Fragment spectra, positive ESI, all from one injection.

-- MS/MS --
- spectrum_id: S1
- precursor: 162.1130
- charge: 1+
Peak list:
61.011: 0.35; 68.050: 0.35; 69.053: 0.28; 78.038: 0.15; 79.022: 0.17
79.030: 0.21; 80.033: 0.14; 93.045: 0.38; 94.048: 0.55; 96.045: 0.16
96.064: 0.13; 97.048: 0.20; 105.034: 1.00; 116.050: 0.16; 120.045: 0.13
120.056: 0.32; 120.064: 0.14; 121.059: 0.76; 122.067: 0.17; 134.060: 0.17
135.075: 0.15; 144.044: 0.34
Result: Best ion formula, uncertain: C7H16NO3+. Much of the strong signal is not assigned to this ion. RT 0.2 min.

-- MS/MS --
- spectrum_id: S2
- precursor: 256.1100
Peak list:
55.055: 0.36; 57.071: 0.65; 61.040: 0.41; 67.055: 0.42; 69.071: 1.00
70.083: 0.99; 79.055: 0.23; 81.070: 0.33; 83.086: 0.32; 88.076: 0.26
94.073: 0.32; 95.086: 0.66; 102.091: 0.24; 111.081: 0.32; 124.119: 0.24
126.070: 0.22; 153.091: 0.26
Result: Reads as inorganic or metal-containing ion. A better scan would help confirm this. RT 0.2 min.

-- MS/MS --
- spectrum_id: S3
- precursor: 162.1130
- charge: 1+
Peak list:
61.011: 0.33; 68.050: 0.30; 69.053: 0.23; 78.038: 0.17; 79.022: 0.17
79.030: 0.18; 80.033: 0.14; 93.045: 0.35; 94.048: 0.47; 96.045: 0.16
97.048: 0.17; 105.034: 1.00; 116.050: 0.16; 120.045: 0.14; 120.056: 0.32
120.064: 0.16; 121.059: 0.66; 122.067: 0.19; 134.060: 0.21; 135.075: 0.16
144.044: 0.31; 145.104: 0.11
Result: Best ion formula, uncertain: C7H16NO3+. Much of the strong signal is not assigned to this ion. RT 0.2 min.

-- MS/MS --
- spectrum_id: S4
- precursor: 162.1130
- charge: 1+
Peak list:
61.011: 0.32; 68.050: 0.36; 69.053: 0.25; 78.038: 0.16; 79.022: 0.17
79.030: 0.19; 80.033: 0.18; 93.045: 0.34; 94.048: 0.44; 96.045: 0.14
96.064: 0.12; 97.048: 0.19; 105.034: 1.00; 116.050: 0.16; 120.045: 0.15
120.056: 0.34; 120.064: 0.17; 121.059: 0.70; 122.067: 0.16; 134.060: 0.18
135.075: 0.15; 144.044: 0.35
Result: Best ion formula, uncertain: C7H16NO3+. Much of the strong signal is not assigned to this ion. RT 0.2 min.

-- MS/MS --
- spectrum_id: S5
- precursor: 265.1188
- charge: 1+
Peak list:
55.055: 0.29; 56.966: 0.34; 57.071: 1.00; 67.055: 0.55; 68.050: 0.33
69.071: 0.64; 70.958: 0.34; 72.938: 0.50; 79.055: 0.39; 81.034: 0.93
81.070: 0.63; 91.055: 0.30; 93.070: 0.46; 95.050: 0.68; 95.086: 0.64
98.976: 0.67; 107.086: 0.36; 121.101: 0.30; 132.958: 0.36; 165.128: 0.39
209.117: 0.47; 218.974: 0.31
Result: Ion formula C13H17N2O4+; adduct and structure open. A better scan would help confirm this. RT 0.2 min.
Peaks:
- 209.117 C12H17O3+ (CN2O lost)
- 165.128 C11H17O+ (C2N2O3 lost)
- 121.101 C9H13+
- 107.086 C8H11+
- 95.086 C7H11+
- 95.050 C6H7O+
- 93.070 C7H9+
- 91.055 C7H7+
- 81.070 C6H9+
- 81.034 C5H5O+
- 79.055 C6H7+
- 69.071 C5H9+
- 68.050 C4H6N+
- 67.055 C5H7+
- 57.071 C4H9+
- 55.055 C4H7+

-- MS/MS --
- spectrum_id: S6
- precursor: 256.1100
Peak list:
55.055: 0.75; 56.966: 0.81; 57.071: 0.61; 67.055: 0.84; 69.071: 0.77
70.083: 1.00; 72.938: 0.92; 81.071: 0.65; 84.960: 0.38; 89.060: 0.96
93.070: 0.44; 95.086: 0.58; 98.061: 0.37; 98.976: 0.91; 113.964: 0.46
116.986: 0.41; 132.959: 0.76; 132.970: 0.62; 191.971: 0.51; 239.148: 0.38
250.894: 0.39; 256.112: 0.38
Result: Reads as inorganic or metal-containing ion. A better scan would help confirm this. RT 0.2 min.

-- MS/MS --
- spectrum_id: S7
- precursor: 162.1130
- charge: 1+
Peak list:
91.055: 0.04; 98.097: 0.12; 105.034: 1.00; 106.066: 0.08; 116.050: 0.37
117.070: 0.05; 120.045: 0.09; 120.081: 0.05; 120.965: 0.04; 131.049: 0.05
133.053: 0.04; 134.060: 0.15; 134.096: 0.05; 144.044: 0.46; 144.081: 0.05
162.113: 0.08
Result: Ion formula C7H16NO3+; adduct and structure open. A better scan would help confirm this. RT 0.2 min.

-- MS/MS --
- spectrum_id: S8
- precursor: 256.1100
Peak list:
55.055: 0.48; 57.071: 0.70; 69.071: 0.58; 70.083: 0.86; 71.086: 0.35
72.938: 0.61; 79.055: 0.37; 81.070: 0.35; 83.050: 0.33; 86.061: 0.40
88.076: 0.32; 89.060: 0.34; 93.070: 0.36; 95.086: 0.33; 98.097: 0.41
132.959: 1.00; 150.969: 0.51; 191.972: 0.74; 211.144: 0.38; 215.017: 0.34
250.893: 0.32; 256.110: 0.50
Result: Reads as inorganic or metal-containing ion. A better scan would help confirm this. RT 0.2 min.

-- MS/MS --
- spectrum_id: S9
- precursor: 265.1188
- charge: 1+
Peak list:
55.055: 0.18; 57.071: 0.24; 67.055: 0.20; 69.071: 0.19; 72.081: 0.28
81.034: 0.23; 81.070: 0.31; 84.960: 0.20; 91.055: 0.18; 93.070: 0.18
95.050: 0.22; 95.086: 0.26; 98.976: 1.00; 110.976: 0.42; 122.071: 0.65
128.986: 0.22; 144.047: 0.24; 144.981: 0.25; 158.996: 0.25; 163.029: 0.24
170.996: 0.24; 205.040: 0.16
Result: Ion formula C13H17N2O4+; adduct and structure open. A better scan would help confirm this. RT 0.2 min.
Peaks:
- 95.086 C7H11+
- 95.050 C6H7O+
- 93.070 C7H9+
- 91.055 C7H7+
- 81.070 C6H9+
- 81.034 C5H5O+
- 72.081 C4H10N+
- 69.071 C5H9+
- 67.055 C5H7+
- 57.071 C4H9+
- 55.055 C4H7+

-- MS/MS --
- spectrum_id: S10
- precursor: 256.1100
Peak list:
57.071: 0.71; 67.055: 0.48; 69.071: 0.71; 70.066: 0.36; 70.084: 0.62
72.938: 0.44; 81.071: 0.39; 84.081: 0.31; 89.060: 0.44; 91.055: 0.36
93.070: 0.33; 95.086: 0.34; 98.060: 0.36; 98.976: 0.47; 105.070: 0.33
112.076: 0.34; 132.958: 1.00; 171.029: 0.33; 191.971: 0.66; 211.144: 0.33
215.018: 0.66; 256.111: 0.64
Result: Reads as inorganic or metal-containing ion. A better scan would help confirm this. RT 0.2 min.

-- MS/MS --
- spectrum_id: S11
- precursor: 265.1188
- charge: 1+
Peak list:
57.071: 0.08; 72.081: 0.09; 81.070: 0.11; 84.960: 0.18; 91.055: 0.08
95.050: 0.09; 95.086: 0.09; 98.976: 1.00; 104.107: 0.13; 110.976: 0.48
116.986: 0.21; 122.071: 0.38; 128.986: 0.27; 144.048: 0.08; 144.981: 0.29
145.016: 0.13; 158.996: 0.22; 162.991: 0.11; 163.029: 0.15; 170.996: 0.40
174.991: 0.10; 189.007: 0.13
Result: Reads as calcium adduct ion (CaC7H21N4O4+). RT 0.2 min.

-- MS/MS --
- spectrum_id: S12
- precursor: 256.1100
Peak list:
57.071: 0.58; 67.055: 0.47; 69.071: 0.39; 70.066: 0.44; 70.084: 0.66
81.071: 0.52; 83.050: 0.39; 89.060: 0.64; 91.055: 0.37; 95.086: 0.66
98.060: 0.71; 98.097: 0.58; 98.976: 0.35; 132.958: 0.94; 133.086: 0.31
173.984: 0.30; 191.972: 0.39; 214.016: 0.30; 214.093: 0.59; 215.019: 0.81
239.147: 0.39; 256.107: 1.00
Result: Reads as inorganic or metal-containing ion. A better scan would help confirm this. RT 0.2 min.

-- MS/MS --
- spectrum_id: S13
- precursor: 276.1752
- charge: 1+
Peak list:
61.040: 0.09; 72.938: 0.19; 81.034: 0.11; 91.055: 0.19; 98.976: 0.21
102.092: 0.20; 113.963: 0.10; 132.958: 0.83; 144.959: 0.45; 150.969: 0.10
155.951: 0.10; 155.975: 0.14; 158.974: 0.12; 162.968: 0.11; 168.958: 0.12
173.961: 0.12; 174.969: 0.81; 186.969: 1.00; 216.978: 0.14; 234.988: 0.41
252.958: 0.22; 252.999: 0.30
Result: Reads as inorganic or metal-containing ion. RT 0.3 min.

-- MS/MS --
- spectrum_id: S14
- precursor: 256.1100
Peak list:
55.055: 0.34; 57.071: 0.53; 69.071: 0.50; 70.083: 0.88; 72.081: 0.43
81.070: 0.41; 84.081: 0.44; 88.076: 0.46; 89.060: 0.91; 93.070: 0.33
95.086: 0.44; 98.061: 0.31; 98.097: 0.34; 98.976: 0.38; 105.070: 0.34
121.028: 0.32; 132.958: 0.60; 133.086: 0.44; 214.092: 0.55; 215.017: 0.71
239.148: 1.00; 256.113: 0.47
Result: Reads as inorganic or metal-containing ion. A better scan would help confirm this. RT 0.3 min.

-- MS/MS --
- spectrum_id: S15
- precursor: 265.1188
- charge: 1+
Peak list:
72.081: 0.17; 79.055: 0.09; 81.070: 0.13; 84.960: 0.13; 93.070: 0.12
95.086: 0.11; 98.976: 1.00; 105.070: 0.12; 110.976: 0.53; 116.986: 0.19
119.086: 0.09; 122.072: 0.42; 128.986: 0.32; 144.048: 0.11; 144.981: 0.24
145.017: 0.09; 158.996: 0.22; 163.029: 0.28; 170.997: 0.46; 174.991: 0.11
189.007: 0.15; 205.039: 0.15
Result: Ion formula C13H17N2O4+; adduct and structure open. A better scan would help confirm this. Much of the strong signal is not assigned to this ion. RT 0.3 min.

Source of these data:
Acquired on: Q Exactive Plus
Run type: blank
Method: positive mode, Q Exactive Plus
Study: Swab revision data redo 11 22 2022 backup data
Tags: mass spectrometry, Carnitine, Cyclobenzaprine, Hydroxybupropion, Phenylacetyl L-glutamine
